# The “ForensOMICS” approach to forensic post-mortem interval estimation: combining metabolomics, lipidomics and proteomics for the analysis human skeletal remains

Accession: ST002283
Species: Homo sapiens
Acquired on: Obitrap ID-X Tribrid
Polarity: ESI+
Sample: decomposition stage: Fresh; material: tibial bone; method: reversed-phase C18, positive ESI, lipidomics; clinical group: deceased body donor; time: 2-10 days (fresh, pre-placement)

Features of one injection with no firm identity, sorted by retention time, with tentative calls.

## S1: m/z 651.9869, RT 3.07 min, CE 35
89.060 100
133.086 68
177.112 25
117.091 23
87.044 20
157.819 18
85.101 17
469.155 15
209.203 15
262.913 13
Low-mass fragments fit 117.091 C6H13O2+, 89.060 C4H9O2+, 87.044 C4H7O2+, 85.101 C6H13+. Commonly read as 89.060 (polyethylene glycol unit), though other structures fit. No confident formula. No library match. The spectrum may be mixed.

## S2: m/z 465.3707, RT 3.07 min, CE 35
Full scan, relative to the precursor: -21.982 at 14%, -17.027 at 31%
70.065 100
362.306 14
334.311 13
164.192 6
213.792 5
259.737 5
Low-mass fragments fit 70.065 C4H8N+. Commonly read as 70.065 (proline immonium), though other structures fit. No confident formula. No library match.

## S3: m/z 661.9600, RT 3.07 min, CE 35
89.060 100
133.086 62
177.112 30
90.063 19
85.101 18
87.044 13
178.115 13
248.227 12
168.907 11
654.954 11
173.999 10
Low-mass fragments fit 89.060 C4H9O2+, 87.044 C4H7O2+, 85.101 C6H13+. Commonly read as 89.060 (polyethylene glycol unit), though other structures fit. No confident formula. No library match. The spectrum may be mixed.

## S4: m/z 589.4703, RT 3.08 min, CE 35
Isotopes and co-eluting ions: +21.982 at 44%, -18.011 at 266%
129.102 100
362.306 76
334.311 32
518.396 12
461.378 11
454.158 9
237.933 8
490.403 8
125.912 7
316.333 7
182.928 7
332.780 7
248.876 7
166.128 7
Low-mass fragments fit 129.102 C6H13N2O+. Candidate ion formulas, none certain: C34H61N4O4+, score 0.15. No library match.

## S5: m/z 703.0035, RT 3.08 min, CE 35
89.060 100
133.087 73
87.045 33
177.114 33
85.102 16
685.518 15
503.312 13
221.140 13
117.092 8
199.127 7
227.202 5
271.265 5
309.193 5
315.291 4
Low-mass fragments fit 89.060 C4H9O2+, 87.045 C4H7O2+, 85.102 C6H13+. Commonly read as 89.060 (polyethylene glycol unit), though other structures fit. No confident formula. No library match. The spectrum may be mixed.

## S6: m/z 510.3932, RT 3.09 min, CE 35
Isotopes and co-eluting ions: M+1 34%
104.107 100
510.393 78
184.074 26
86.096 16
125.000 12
Likely the lipid LPC O-18:0 (C26H56NO6P, [M+H]+).
Peak assignments: 86.096 C5H12N+; 104.107 C5H14NO+; 125.000 C2H6O4P+; 184.074 C5H15NO4P+; 510.393 C26H57NO6P+ (precursor)

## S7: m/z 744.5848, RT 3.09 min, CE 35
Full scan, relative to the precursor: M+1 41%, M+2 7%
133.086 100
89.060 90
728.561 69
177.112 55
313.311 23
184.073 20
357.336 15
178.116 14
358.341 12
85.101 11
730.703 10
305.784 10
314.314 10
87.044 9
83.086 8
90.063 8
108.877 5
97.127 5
Tentatively CCCCCCCCCCCCCCCCOCCOCCOCCOCCOCCOCCOCCOCCOCCOCCOCCO or a related isomer (C38H78O12, [M+NH4]+). Likely class: Organooxygen compounds.
Chance of each structure for C38H78O12 [M+NH4]+: CCCCCCCCCCCCCCCCOCCOCCOCCOCCOCCOCCOCCOCCOCCOCCOCCO (30%); none of these (70%)
Peak assignments: 83.086 C6H11+; 85.101 C6H13+; 87.044 C4H7O2+; 89.060 C4H9O2+; 177.112 C8H17O4+; 184.073 C9H12O4+•; 313.311 C20H41O2+; 357.336 C22H45O3+

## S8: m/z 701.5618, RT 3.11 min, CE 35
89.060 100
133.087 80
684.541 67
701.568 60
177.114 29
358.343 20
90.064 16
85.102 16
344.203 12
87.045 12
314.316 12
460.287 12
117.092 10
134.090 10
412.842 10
C36H78NO11+; most likely C36H74O11 as [M+NH4]+. No structure assigned. Likely class: Organooxygen compounds. The selected precursor is its M+1 isotope peak.
